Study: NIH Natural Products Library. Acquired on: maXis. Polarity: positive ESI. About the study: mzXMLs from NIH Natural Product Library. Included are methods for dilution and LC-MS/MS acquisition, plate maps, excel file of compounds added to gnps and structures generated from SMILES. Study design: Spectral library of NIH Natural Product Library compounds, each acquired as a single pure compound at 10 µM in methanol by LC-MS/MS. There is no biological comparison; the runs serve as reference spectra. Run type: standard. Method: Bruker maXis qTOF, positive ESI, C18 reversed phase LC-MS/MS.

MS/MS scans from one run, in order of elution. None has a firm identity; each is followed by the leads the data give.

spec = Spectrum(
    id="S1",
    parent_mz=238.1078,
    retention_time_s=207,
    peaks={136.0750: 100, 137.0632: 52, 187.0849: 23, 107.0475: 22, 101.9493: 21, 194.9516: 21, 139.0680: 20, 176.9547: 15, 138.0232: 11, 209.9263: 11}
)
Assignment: Ion formula probably C12H16NO4+. A better scan would help confirm this. Much of the strong signal is not assigned to this ion.

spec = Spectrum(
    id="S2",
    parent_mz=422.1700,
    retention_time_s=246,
    peaks={328.1294: (100, "C17H18N3O4+ loss of C6H6O"), 260.1431: 73, 138.0538: (70, "C7H8NO2+"), 147.0560: (58, "C8H7N2O+"), 282.1216: 49, 215.0450: (31, "C11H7N2O3+"), 219.0140: 29, 192.0765: (28, "C9H10N3O2+"), 277.1167: (28, "C14H17N2O4+"), 175.0511: (27, "C9H7N2O2+"), 415.1691: 25, 207.0556: (23, "C13H7N2O+"), 355.6571: 21, 233.7484: 20, 261.1383: (19, "C18H17N2+"), 396.3815: 19, 116.0677: 18, 414.1499: 18, 121.0766: (17, "C7H9N2+"), 140.0675: 17, 282.0107: 17, 139.0635: 16, 221.0216: 16, 381.7125: 16, 187.0225: 16, 303.0755: (16, "C18H11N2O3+"), 342.1295: 16, 175.0193: 15, 211.1394: 15, 329.1320: 15, 413.1589: 15, 149.0763: 15, 223.0426: 15, 287.0532: 15, 214.0588: 14, 242.1082: 14}
)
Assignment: Ion formula probably C23H24N3O5+. This ion alone may not settle the call. Estimated probability 0.57.

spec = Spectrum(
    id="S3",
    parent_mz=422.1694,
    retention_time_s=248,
    peaks={328.1287: (100, "C17H18N3O4+ loss of C6H6O"), 138.0534: 87, 260.1420: 62, 147.0541: (61, "C8H7N2O+"), 215.0413: 41, 415.1725: 33, 214.0573: 27, 277.1141: 27, 282.1252: 26, 175.0504: (21, "C9H7N2O2+"), 171.0534: 21, 205.0293: 20, 121.0751: (20, "C7H9N2+"), 261.1391: (18, "C18H17N2+"), 320.0883: 18, 397.1567: 17, 192.0732: 17, 302.0797: 16, 340.2549: 15, 344.0911: (14, "C21H14NO4+ loss of C2H10N2O"), 162.0717: 13, 258.9208: 13, 311.0973: 13, 329.1389: (13, "C19H21O5+ loss of C4H3N3"), 109.9083: 12, 245.1740: 12, 342.1003: 12, 267.0931: 12, 269.1178: (12, "C17H17O3+"), 151.0146: 11, 187.0226: 11, 266.0598: (11, "C14H8N3O3+"), 172.9510: 11, 252.1285: 11, 279.9292: 11, 156.0154: 10}
)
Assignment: Ion formula probably C23H24N3O5+. This ion alone may not settle the call. Estimated probability 0.52.

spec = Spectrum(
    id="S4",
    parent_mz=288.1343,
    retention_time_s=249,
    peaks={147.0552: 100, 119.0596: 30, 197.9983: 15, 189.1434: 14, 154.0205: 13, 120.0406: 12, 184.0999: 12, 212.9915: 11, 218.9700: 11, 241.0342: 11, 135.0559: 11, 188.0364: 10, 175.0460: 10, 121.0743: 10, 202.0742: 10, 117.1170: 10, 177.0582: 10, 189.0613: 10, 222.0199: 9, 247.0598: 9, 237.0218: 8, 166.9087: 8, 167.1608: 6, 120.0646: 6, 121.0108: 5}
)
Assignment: Ranked ion formulas (unconfirmed): C15H18N3O3+ (score 0.46, explains 55%).

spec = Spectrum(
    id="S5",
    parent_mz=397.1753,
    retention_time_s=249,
    peaks={226.1207: 100, 135.0698: 22, 297.2277: 15, 178.9808: 15, 286.1503: 15, 209.0979: (14, "C15H13O+"), 210.0987: 14, 233.1159: 14, 228.1169: 14, 197.0987: (14, "C14H13O+"), 192.0725: 13, 227.1224: 13, 260.1134: 12, 269.1109: 12, 386.1187: 12, 345.1661: 12, 347.9746: 12, 149.0763: 11, 159.0153: 11, 237.1045: (11, "C15H13N2O+"), 238.0985: 11, 135.0513: 11, 226.0744: 11, 200.0789: 11, 331.1602: 11, 251.0992: 10, 148.0841: 10, 289.0665: 10, 153.0612: 10, 195.0742: 9, 292.1302: 9, 134.0678: 8, 338.1726: (8, "C21H24NO3+ loss of CHNO2"), 188.0091: 8, 320.9683: 6, 225.1208: 5}
)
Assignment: Ion formula probably C22H25N2O5+. A better scan would help confirm this. Estimated probability 0.79.

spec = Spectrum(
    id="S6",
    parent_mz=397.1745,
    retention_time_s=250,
    peaks={226.1230: (100, "C15H16NO+"), 227.1053: 49, 227.1231: 39, 209.0956: (29, "C15H13O+"), 131.0498: (26, "C9H7O+"), 200.9438: 24, 237.0805: 23, 228.1106: 22, 159.0452: (20, "C10H7O2+"), 201.8279: 20, 297.0249: 20, 243.1055: 20, 135.0673: (19, "C5H11O4+"), 137.0639: 19, 286.1444: (19, "C17H20NO3+"), 166.0713: (18, "C5H12NO5+"), 225.1205: 17, 248.1336: 17, 175.0405: (17, "C10H7O3+"), 200.0730: (17, "C12H10NO2+"), 210.1138: (17, "C11H16NO3+"), 147.0660: (16, "C6H11O4+"), 178.9194: 16, 174.0886: 15, 280.0253: 15, 191.0695: (15, "C11H11O3+"), 269.1186: (15, "C17H17O3+"), 292.1299: 14, 164.0818: 13, 153.0708: (13, "C12H9+"), 338.1612: 13, 179.0685: (13, "C5H11N2O5+"), 104.8820: 12, 166.8982: 12, 207.0841: 12, 209.0420: 12}
)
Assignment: Ion formula probably C22H25N2O5+. A better scan would help confirm this. Estimated probability 0.78.

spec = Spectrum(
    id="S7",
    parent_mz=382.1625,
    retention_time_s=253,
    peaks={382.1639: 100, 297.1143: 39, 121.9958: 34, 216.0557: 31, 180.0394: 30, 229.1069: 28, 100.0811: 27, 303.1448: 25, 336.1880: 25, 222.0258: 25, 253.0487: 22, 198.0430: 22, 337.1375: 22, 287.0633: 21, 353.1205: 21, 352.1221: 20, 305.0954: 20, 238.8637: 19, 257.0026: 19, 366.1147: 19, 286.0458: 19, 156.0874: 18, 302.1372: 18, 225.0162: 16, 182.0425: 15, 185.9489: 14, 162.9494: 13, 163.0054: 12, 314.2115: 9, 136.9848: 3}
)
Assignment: Ion formula C20H25NNaO5+; adduct and structure open. This ion alone may not settle the call.

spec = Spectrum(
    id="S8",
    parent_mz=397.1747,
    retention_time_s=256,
    peaks={226.1233: (100, "C15H16NO+"), 227.1089: (58, "C15H15O2+"), 209.0968: (26, "C15H13O+"), 135.0689: 23, 269.1174: (16, "C17H17O3+"), 148.0773: (15, "C9H10NO+"), 286.1450: (15, "C17H20NO3+"), 191.0693: (14, "C11H11O3+"), 103.0536: (14, "C8H7+"), 153.0634: 12, 337.1750: 11, 149.0570: (10, "C4H9N2O4+"), 270.1234: 9, 179.0125: 9, 293.1342: 9, 106.9425: 9, 190.8715: 8, 292.1249: 8, 227.1527: 8, 163.0733: (8, "C5H11N2O4+"), 198.0484: 7, 174.0676: 7, 337.1661: 7, 135.0466: 7, 156.9936: 7, 133.0553: 7, 233.0609: (7, "C16H9O2+"), 174.0911: (6, "C11H12NO+"), 228.9982: 6, 165.1262: (6, "C11H17O+"), 195.0843: 6, 213.1423: 6, 165.1620: 6, 187.0060: 6, 197.1007: 6, 211.7846: 6}
)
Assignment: Ion formula probably C22H25N2O5+. A better scan would help confirm this. Estimated probability 0.79.

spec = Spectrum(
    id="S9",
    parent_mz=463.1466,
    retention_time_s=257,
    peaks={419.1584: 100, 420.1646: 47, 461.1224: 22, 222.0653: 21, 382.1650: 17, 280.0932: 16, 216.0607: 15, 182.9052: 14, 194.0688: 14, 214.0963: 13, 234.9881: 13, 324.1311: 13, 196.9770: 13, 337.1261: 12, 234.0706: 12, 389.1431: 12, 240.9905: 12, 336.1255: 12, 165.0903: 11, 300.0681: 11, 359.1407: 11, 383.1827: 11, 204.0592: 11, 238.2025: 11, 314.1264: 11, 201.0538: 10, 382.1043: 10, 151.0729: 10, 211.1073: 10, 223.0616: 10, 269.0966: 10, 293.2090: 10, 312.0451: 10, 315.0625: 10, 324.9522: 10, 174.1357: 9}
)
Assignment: Losses from the precursor: CO2 to 419.1584.

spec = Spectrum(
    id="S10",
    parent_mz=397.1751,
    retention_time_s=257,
    peaks={226.1238: (100, "C15H16NO+"), 227.1136: 22, 269.1212: 18, 209.0990: (16, "C15H13O+"), 135.0694: 16, 148.0760: (13, "C9H10NO+"), 211.0968: (11, "C11H15O4+"), 174.0902: (10, "C11H12NO+"), 228.1109: 9, 201.0806: 8, 149.0641: 7, 286.1475: 7, 237.0946: 7, 292.1445: 7, 319.1625: 7, 114.0485: 6, 145.1654: 6, 161.8358: 6, 120.0753: 6, 178.0657: (6, "C13H8N+"), 136.0723: 6, 149.0821: 6, 103.0555: (6, "C8H7+"), 191.0667: (6, "C6H11N2O5+"), 210.0944: (5, "C14H12NO+"), 226.9696: 5, 167.0867: (5, "C13H11+"), 125.0714: (5, "C6H9N2O+"), 183.8350: 5, 225.1234: (5, "C11H17N2O3+"), 113.0051: 5, 159.0428: (5, "C10H7O2+"), 173.2151: 5, 236.0993: 5, 168.1010: (5, "C9H14NO2+"), 270.1130: (5, "C16H16NO3+")}
)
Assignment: Likely formula C22H24N2O5 ([M+H]+, ion C22H25N2O5+). A better scan would help confirm this. Estimated probability 0.71.

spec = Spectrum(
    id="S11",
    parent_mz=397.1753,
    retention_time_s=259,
    peaks={226.1238: (100, "C15H16NO+"), 227.1085: (40, "C15H15O2+"), 209.0965: (21, "C15H13O+"), 149.0619: (21, "C9H9O2+"), 135.0683: 21, 148.0755: (18, "C9H10NO+"), 228.1093: 13, 210.0983: 12, 237.0945: 11, 292.1372: (8, "C19H18NO2+"), 103.0536: (7, "C8H7+"), 337.1581: (7, "C20H21N2O3+ loss of C2H4O2"), 119.0551: 6, 191.0608: (6, "C13H7N2+"), 269.1188: (6, "C17H17O3+"), 150.0678: 6, 159.0439: (6, "C10H7O2+"), 196.0896: 6, 181.1000: (5, "C14H13+"), 194.0720: 5, 191.0678: (5, "C6H11N2O5+"), 286.1416: (5, "C17H20NO3+"), 115.0583: 5, 225.8737: 5, 125.0726: (5, "C6H9N2O+"), 192.0806: (4, "C14H10N+"), 149.0907: (4, "C5H13N2O3+"), 118.8712: 4, 207.0526: 4, 101.1211: 4, 166.9368: 4, 124.0398: (4, "C6H6NO2+"), 158.0553: 4, 287.1373: (4, "C16H19N2O3+"), 327.8181: 4}
)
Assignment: Likely formula C22H24N2O5 ([M+H]+, ion C22H25N2O5+). Estimated probability 0.76.
Candidates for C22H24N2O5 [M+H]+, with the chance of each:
  COC(=O)C(Cc1ccc(OCc2ccccc2)cc1)NC(=O)C1CCC(=O)N1: 0.06
  COC(=O)C(Cc1cccc(OCc2ccccc2)c1)NC(=O)C1CCC(=O)N1: 0.04
  other: 0.90

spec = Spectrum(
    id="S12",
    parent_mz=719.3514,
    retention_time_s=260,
    peaks={165.0920: (100, "C10H13O2+"), 182.1179: (34, "C10H16NO2+"), 360.1804: (29, "C20H26NO5+"), 151.0758: (27, "C9H11O2+"), 361.1913: (15, "C23H25N2O2+"), 152.0811: 12, 166.0938: 12, 343.1505: 10, 365.1324: 10, 276.9927: (7, "C7H5N2O10+"), 135.0464: 7, 143.0676: 7, 150.9531: 6, 276.1354: 6, 133.0619: (6, "C4H9N2O3+"), 353.9920: 6, 96.9676: 6, 150.0229: 6, 184.1266: 6, 542.0889: 6, 146.0973: (6, "C10H12N+"), 121.0653: (6, "C8H9O+"), 154.1636: 5, 161.8333: 5, 344.1567: (5, "C12H26NO10+"), 515.9253: 5, 134.0718: 5, 135.0858: 5, 190.0831: 5, 205.9056: 5, 401.0465: 5, 382.1673: 5, 292.9978: 5, 150.0814: 5, 364.2012: 5, 439.0119: 5}
)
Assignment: [2M+H]+ of C20H25NO5; a weak lead is N-(3,4-Dimethoxyphenethyl)-2-(3,4-dimethoxyphenyl)acetamide, COc1ccc(CCNC(=O)Cc2ccc(OC)c(OC)c2)cc1OC or something close to it. This ion alone may not settle the call. Estimated probability 0.68.

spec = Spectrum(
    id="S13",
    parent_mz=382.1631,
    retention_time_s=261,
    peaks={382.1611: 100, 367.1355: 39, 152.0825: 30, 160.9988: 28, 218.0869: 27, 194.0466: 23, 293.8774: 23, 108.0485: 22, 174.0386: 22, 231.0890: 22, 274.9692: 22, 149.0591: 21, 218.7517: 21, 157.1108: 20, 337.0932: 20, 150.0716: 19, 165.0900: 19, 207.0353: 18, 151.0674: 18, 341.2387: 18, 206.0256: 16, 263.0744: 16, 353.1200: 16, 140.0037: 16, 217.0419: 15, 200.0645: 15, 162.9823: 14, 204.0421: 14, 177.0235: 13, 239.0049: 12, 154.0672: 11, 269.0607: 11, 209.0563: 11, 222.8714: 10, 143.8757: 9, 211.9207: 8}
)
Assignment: Ion formula C20H25NNaO5+; adduct and structure open. This ion alone may not settle the call.

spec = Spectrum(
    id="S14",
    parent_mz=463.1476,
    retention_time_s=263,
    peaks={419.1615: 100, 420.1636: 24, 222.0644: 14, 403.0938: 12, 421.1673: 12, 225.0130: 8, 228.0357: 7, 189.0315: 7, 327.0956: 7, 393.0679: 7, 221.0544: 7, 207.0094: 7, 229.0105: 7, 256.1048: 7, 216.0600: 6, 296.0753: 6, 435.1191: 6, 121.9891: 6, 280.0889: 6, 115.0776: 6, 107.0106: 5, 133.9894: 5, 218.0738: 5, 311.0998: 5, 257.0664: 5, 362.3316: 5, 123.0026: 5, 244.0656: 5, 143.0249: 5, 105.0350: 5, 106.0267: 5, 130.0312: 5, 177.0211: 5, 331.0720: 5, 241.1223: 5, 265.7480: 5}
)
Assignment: Losses from the precursor: CO2 to 419.1615. Small ions: 115.0776 C6H11O2+. Ranked ion formulas (unconfirmed): C18H28N2O10P+ (score 0.12, explains 87%); C17H27N4O9S+ (score 0.11, explains 87%); C23H24N2NaO7+ (score 0.09, explains 87%).

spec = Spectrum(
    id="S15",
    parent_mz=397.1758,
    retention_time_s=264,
    peaks={226.1248: (100, "C15H16NO+"), 227.1060: 37, 148.0768: (22, "C9H10NO+"), 209.0948: 16, 269.1177: (15, "C17H17O3+"), 135.0691: 11, 149.0636: 9, 191.0739: 8, 210.1010: 7, 236.1070: (7, "C16H14NO+"), 292.1333: (7, "C19H18NO2+"), 131.0503: (7, "C9H7O+"), 231.0996: 6, 194.0764: 6, 337.1580: (6, "C20H21N2O3+ loss of C2H4O2"), 174.0925: (6, "C11H12NO+"), 125.0706: (6, "C6H9N2O+"), 195.0831: (6, "C14H11O+"), 228.1156: 6, 225.1148: 5, 259.1064: (5, "C14H15N2O3+"), 286.1475: 5, 237.0956: 4}
)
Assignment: Ion formula probably C22H25N2O5+. Estimated probability 0.64.

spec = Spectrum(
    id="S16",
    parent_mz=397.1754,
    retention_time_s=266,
    peaks={226.1253: (100, "C15H16NO+"), 227.1091: (33, "C15H15O2+"), 209.0971: (27, "C15H13O+"), 148.0775: (15, "C9H10NO+"), 135.0686: 9, 228.1078: 9, 237.0912: (9, "C16H13O2+"), 292.1344: (9, "C19H18NO2+"), 174.0928: (8, "C11H12NO+"), 159.0464: 8, 125.0684: 7, 269.1171: 7, 130.0607: 7, 149.0558: (7, "C4H9N2O4+"), 194.0692: 6, 337.1478: (6, "C21H21O4+ loss of CH4N2O"), 214.0865: (6, "C13H12NO2+"), 195.0846: 5, 153.0668: (5, "C7H9N2O2+"), 133.0741: 5, 159.0855: 5, 155.0930: 5, 147.0734: 5, 263.2040: 5, 225.1023: (4, "C14H13N2O+"), 107.0527: 4, 162.0007: 4, 254.1224: 4}
)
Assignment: Ion formula probably C22H25N2O5+. Estimated probability 0.56.
